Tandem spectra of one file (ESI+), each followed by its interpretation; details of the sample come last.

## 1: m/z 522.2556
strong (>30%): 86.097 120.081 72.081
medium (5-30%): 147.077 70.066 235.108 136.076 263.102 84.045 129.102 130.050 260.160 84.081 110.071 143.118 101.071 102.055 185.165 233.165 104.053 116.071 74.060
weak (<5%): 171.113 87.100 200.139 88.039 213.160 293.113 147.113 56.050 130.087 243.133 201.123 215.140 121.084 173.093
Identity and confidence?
Low-mass fragments fit 147.077 C5H11N2O3+, 130.050 C5H8NO3+, 116.071 C5H10NO2+, 102.055 C4H8NO2+, 101.071 C4H9N2O+, 86.097 C5H12N+, 84.081 C5H10N+, 84.045 C4H6NO+, 74.060 C3H8NO+, 72.081 C4H10N+, 70.066 C4H8N+. Possible markers: 86.097 (leucine or isoleucine immonium), 70.066 (proline immonium). Formula: undetermined. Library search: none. It comes off at 2.1 min.

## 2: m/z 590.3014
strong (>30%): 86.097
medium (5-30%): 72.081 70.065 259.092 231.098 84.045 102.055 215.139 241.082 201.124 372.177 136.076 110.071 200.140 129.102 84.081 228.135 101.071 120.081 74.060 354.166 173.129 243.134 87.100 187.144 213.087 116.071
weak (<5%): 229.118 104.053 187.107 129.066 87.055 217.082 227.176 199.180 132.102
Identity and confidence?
Low-mass fragments fit 136.076 C8H10NO+, 116.071 C5H10NO2+, 102.055 C4H8NO2+, 101.071 C4H9N2O+, 86.097 C5H12N+, 84.081 C5H10N+, 84.045 C4H6NO+, 74.060 C3H8NO+, 72.081 C4H10N+, 70.065 C4H8N+. Possible markers: 86.097 (leucine or isoleucine immonium), 70.065 (proline immonium). Formula: undetermined. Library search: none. It comes off at 2.1 min.

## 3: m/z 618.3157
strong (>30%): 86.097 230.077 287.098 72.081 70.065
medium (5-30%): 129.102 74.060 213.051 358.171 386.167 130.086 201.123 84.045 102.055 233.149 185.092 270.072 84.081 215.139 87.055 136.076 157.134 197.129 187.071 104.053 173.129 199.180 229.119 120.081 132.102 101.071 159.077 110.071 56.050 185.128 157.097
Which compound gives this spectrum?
Low-mass fragments fit 102.055 C4H8NO2+, 101.071 C4H9N2O+, 87.055 C3H7N2O+, 86.097 C5H12N+, 84.081 C5H10N+, 84.045 C4H6NO+, 74.060 C3H8NO+, 72.081 C4H10N+, 70.065 C4H8N+, 56.050 C3H6N+. Possible markers: 86.097 (leucine or isoleucine immonium), 70.065 (proline immonium). Formula: undetermined. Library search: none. It comes off at 2.1 min.

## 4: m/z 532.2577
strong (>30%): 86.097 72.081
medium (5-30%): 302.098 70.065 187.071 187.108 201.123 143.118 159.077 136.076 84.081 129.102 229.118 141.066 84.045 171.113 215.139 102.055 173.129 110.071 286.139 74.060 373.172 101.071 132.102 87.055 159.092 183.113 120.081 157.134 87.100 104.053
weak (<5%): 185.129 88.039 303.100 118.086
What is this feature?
Low-mass fragments fit 159.092 C10H11N2+, 141.066 C6H9N2O2+, 102.055 C4H8NO2+, 101.071 C4H9N2O+, 87.055 C3H7N2O+, 86.097 C5H12N+, 84.081 C5H10N+, 84.045 C4H6NO+, 74.060 C3H8NO+, 72.081 C4H10N+, 70.065 C4H8N+. Possible markers: 86.097 (leucine or isoleucine immonium), 70.065 (proline immonium). Formula: undetermined. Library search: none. It comes off at 2.0 min.

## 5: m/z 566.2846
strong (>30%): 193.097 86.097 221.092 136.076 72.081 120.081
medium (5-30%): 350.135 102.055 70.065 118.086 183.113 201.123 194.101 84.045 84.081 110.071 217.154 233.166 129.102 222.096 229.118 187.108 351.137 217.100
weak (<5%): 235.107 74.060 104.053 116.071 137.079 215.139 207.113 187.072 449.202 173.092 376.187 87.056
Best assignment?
Low-mass fragments fit 118.086 C5H12NO2+, 102.055 C4H8NO2+, 86.097 C5H12N+, 84.081 C5H10N+, 84.045 C4H6NO+, 72.081 C4H10N+, 70.065 C4H8N+. Possible markers: 86.097 (leucine or isoleucine immonium), 70.065 (proline immonium). Formula: undetermined. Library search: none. It comes off at 2.1 min.

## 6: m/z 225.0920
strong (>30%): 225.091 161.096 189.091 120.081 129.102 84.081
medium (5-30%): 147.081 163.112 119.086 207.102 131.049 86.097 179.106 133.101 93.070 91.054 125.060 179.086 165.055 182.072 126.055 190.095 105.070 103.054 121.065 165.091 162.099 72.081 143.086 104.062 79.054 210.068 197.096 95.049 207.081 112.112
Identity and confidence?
Losses from the precursor: CH2O2 to 179.086. Low-mass fragments fit 143.086 C11H11+, 119.086 C9H11+, 105.070 C8H9+, 103.054 C8H7+, 93.070 C7H9+, 91.054 C7H7+, 86.097 C5H12N+, 84.081 C5H10N+, 79.054 C6H7+, 72.081 C4H10N+. Possible markers: 91.054 (benzyl or tropylium), 86.097 (leucine or isoleucine immonium), 84.081 (lysine or pipecolate immonium). Formula: undetermined. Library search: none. It comes off at 2.0 min.

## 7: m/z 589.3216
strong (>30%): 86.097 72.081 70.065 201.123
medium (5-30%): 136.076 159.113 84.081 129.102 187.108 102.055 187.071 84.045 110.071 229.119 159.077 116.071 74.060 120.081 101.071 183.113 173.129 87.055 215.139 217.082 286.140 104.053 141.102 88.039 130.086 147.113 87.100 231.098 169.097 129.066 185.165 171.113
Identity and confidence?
Low-mass fragments fit 141.102 C7H13N2O+, 129.066 C5H9N2O2+, 116.071 C5H10NO2+, 102.055 C4H8NO2+, 101.071 C4H9N2O+, 88.039 C3H6NO2+, 87.055 C3H7N2O+, 86.097 C5H12N+, 84.081 C5H10N+, 84.045 C4H6NO+, 74.060 C3H8NO+, 72.081 C4H10N+, 70.065 C4H8N+. Possible markers: 86.097 (leucine or isoleucine immonium), 84.081 (lysine or pipecolate immonium), 70.065 (proline immonium). Formula: undetermined. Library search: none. It comes off at 2.0 min.

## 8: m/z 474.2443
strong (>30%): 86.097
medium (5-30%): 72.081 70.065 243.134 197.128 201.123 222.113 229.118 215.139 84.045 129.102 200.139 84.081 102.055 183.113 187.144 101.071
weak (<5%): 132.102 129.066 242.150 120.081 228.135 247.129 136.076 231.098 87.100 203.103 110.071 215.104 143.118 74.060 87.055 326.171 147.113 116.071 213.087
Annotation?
Low-mass fragments fit 102.055 C4H8NO2+, 101.071 C4H9N2O+, 86.097 C5H12N+, 84.081 C5H10N+, 84.045 C4H6NO+, 72.081 C4H10N+, 70.065 C4H8N+. Possible markers: 86.097 (leucine or isoleucine immonium), 70.065 (proline immonium). Ranked ion formulas (unconfirmed): C21H36N3O9+ (100% of fragment height). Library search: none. It comes off at 2.0 min.

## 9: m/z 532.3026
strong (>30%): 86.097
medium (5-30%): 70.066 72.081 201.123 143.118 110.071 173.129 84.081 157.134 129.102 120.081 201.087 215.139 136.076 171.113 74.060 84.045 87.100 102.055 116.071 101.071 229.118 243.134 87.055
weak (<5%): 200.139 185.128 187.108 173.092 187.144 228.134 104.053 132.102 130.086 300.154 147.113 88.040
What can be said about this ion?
Low-mass fragments fit 157.134 C8H17N2O+, 143.118 C7H15N2O+, 116.071 C5H10NO2+, 102.055 C4H8NO2+, 101.071 C4H9N2O+, 87.055 C3H7N2O+, 86.097 C5H12N+, 84.081 C5H10N+, 84.045 C4H6NO+, 74.060 C3H8NO+, 72.081 C4H10N+, 70.066 C4H8N+. Possible markers: 86.097 (leucine or isoleucine immonium), 70.066 (proline immonium). Formula: undetermined. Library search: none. It comes off at 2.1 min.

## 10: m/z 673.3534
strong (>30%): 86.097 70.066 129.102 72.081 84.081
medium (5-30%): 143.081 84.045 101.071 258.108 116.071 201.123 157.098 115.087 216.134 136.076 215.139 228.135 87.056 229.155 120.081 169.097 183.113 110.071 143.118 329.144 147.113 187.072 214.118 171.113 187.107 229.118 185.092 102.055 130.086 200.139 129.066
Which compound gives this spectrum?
Tentative composition C28H49N8O11+. A better scan would help confirm this. It comes off at 2.0 min.
Assigned peaks: 258.108: C10H16N3O5+; 229.155: C11H21N2O3+; 229.118: C10H17N2O4+; 228.135: C10H18N3O3+; 216.134: C9H18N3O3+; 215.139: C10H19N2O3+; 214.118: C9H16N3O3+; 201.123: C9H17N2O3+; 200.139: C9H18N3O2+; 187.107: C8H15N2O3+; 185.092: C8H13N2O3+; 183.113: C9H15N2O2+; 171.113: C8H15N2O2+; 169.097: C8H13N2O2+; 157.098: C7H13N2O2+; 147.113: C6H15N2O2+; 143.118: C7H15N2O+; 143.081: C6H11N2O2+; 136.076: C8H10NO+; 130.086: C6H12NO2+; 129.066: C5H9N2O2+; 116.071: C5H10NO2+; 115.087: C5H11N2O+; 110.071: C5H8N3+; 102.055: C4H8NO2+; 101.071: C4H9N2O+; 87.056: C3H7N2O+; 86.097: C5H12N+; 84.081: C5H10N+; 84.045: C4H6NO+; 72.081: C4H10N+; 70.066: C4H8N+

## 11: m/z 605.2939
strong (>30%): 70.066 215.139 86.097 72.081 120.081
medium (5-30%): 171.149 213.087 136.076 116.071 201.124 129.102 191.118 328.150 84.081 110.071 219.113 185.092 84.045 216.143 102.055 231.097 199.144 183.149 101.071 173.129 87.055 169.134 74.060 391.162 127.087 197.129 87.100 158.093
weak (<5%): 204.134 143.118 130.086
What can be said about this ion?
Low-mass fragments fit 136.076 C8H10NO+, 116.071 C5H10NO2+, 102.055 C4H8NO2+, 101.071 C4H9N2O+, 87.055 C3H7N2O+, 86.097 C5H12N+, 84.081 C5H10N+, 84.045 C4H6NO+, 74.060 C3H8NO+, 72.081 C4H10N+, 70.066 C4H8N+. Possible markers: 136.076 (tyrosine immonium), 86.097 (leucine or isoleucine immonium), 70.066 (proline immonium). Formula: undetermined. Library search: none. It comes off at 2.1 min.

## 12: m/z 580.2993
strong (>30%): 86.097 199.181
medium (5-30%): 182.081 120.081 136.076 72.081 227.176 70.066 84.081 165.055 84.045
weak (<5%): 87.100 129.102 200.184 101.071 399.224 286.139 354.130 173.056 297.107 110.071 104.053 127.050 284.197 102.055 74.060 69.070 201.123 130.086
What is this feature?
Low-mass fragments fit 86.097 C5H12N+, 84.081 C5H10N+, 84.045 C4H6NO+, 72.081 C4H10N+, 70.066 C4H8N+. Possible markers: 86.097 (leucine or isoleucine immonium). Formula: undetermined. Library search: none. It comes off at 2.1 min.

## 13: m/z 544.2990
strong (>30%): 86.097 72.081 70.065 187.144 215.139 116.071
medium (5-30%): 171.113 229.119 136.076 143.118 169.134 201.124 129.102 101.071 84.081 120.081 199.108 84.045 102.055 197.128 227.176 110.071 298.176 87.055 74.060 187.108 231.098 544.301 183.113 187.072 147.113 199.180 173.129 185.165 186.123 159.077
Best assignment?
Low-mass fragments fit 147.113 C6H15N2O2+, 116.071 C5H10NO2+, 102.055 C4H8NO2+, 101.071 C4H9N2O+, 87.055 C3H7N2O+, 86.097 C5H12N+, 84.081 C5H10N+, 84.045 C4H6NO+, 74.060 C3H8NO+, 72.081 C4H10N+, 70.065 C4H8N+. Possible markers: 86.097 (leucine or isoleucine immonium), 84.081 (lysine or pipecolate immonium), 70.065 (proline immonium). Formula: undetermined. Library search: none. It comes off at 1.9 min.

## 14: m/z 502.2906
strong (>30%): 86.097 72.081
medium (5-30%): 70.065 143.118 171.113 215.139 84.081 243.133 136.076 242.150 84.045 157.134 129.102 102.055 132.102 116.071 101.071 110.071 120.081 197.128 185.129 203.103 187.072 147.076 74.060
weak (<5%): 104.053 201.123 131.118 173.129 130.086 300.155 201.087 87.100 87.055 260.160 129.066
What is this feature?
Low-mass fragments fit 147.076 C5H11N2O3+, 116.071 C5H10NO2+, 102.055 C4H8NO2+, 101.071 C4H9N2O+, 86.097 C5H12N+, 84.081 C5H10N+, 84.045 C4H6NO+, 74.060 C3H8NO+, 72.081 C4H10N+, 70.065 C4H8N+. Possible markers: 86.097 (leucine or isoleucine immonium), 70.065 (proline immonium). Ranked ion formulas (unconfirmed): C27H40N3O6+ (100% of fragment height). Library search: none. It comes off at 1.9 min.

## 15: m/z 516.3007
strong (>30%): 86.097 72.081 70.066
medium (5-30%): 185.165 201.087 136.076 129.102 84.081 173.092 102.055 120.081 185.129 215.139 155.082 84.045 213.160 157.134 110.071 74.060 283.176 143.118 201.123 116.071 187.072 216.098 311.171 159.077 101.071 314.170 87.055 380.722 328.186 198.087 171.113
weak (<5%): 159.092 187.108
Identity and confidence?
Tentative composition C23H42N5O8+. It comes off at 2.1 min.
Assigned peaks: 328.186: C15H26N3O5+; 314.170: C14H24N3O5+; 216.098: C8H14N3O4+; 215.139: C10H19N2O3+; 213.160: C11H21N2O2+; 201.123: C9H17N2O3+; 201.087: C8H13N2O4+; 198.087: C8H12N3O3+; 187.108: C8H15N2O3+; 187.072: C7H11N2O4+; 185.165: C10H21N2O+; 185.129: C9H17N2O2+; 173.092: C7H13N2O3+; 171.113: C8H15N2O2+; 159.092: C10H11N2+; 159.077: C6H11N2O3+; 157.134: C8H17N2O+; 155.082: C7H11N2O2+; 143.118: C7H15N2O+; 136.076: C8H10NO+; 116.071: C5H10NO2+; 110.071: C5H8N3+; 102.055: C4H8NO2+; 101.071: C4H9N2O+; 87.055: C3H7N2O+; 86.097: C5H12N+; 84.081: C5H10N+; 84.045: C4H6NO+; 74.060: C3H8NO+; 72.081: C4H10N+; 70.066: C4H8N+

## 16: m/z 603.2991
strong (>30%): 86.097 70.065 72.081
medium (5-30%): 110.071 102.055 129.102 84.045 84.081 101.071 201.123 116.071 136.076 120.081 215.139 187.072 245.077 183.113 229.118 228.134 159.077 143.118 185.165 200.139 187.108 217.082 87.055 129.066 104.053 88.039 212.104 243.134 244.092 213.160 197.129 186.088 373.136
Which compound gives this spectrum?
Tentative composition C25H43N6O11+. It comes off at 2.0 min.
Assigned peaks: 373.136: C14H21N4O8+; 244.092: C9H14N3O5+; 228.134: C10H18N3O3+; 215.139: C10H19N2O3+; 213.160: C11H21N2O2+; 212.104: C9H14N3O3+; 201.123: C9H17N2O3+; 200.139: C9H18N3O2+; 197.129: C10H17N2O2+; 187.108: C8H15N2O3+; 186.088: C7H12N3O3+; 185.165: C10H21N2O+; 183.113: C9H15N2O2+; 159.077: C6H11N2O3+; 143.118: C7H15N2O+; 136.076: C8H10NO+; 129.066: C5H9N2O2+; 116.071: C5H10NO2+; 110.071: C5H8N3+; 102.055: C4H8NO2+; 101.071: C4H9N2O+; 88.039: C3H6NO2+; 87.055: C3H7N2O+; 86.097: C5H12N+; 84.081: C5H10N+; 84.045: C4H6NO+; 72.081: C4H10N+; 70.065: C4H8N+

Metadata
Sample origin: Mus musculus
MS platform: Q Exactive
Study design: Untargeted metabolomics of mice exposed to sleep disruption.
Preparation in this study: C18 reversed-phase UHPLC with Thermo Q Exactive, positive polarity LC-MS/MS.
Treatment: sleep disruption (group not specified)
Method: C18 reversed-phase UHPLC, positive mode, Q Exactive
Strain: C57BL/6N
Study: ONR MouseStudy
